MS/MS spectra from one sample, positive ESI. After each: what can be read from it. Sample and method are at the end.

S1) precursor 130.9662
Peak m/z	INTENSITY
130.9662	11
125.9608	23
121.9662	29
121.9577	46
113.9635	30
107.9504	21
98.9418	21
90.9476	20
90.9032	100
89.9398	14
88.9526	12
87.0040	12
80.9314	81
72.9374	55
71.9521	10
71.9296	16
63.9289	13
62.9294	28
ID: Likely inorganic or metal-containing ion. Estimated probability 0.80. Eluted at 4.0 min.

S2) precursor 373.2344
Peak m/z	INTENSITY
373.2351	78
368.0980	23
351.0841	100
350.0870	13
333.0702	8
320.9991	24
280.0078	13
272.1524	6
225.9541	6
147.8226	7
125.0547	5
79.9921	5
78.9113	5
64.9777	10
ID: Ion formula probably C21H34NaO4+. This scan alone may not settle the call. Some main peaks are unassigned, so the spectrum may be mixed. Eluted at 4.0 min.

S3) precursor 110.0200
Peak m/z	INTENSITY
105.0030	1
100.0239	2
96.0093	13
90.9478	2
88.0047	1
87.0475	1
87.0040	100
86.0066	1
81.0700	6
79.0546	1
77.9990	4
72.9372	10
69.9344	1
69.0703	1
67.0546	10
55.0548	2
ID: Likely magnesium adduct ion: MgC2H4N3O+. This scan alone may not settle the call. Estimated probability 0.90. Eluted at 4.0 min.

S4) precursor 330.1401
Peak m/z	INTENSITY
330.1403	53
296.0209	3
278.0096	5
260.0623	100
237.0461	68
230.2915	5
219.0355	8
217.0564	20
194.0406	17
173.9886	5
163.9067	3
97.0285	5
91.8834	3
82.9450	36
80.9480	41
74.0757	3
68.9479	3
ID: Ion formula C12H20N5O6+; adduct and structure open. Another ion of the same compound would help confirm this. Eluted at 4.0 min.

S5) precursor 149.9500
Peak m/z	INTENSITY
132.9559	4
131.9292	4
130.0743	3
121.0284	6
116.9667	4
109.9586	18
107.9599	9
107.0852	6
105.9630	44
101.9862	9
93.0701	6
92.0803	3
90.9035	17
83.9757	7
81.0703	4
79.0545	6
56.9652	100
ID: Likely inorganic or metal-containing ion. Estimated probability 0.65. Eluted at 4.0 min.

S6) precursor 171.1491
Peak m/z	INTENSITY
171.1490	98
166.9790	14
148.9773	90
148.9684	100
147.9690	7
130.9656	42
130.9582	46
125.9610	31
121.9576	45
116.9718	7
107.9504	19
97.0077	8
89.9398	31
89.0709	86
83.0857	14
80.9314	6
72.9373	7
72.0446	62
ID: C9H19N2O+; most likely C9H18N2O as [M+H]+. No structure assigned. Some main peaks are unassigned, so the spectrum may be mixed. Eluted at 4.1 min.

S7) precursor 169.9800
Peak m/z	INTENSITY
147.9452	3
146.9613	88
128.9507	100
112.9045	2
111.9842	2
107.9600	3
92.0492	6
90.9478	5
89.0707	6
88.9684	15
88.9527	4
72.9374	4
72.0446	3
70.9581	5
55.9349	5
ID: Likely inorganic or metal-containing ion. Estimated probability 0.80. Eluted at 4.1 min.

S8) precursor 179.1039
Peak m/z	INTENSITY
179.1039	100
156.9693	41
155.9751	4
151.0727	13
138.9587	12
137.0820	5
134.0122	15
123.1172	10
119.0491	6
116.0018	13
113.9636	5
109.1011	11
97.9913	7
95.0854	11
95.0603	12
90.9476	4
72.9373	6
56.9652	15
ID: Ion formula probably C9H16NaO2+. Another ion of the same compound would help confirm this. Eluted at 4.1 min.

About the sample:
Organism or sample type: Rattus
Acquired on: Q Exactive
Preparation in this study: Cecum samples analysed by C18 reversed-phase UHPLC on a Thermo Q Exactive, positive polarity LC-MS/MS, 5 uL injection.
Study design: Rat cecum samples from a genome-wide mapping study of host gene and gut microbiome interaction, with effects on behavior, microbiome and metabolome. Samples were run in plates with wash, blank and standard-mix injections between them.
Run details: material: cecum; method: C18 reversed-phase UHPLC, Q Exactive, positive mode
Data set: SEED - Rat Cecum
Keywords: SEED, CMI, rat, cecum
